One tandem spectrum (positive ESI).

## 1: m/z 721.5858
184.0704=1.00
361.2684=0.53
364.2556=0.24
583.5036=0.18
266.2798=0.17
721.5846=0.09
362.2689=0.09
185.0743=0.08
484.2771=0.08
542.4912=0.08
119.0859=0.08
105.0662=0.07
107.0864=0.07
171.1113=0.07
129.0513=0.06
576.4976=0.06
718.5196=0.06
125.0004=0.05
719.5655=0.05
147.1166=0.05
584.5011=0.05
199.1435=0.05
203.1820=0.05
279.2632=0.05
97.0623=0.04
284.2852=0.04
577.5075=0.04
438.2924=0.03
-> Ion formula probably C40H83NO7P+. The selected precursor is its M+1 isotope peak. Eluted at 15.8 min.

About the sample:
Organism or sample type: Homo sapiens
Acquired on: maXis
Clinical group: cystic fibrosis
Extract: ethyl acetate:methanol:water 2:2:1
Material: lung tissue
Data set: Cystic Fibrosis Human lung tissue
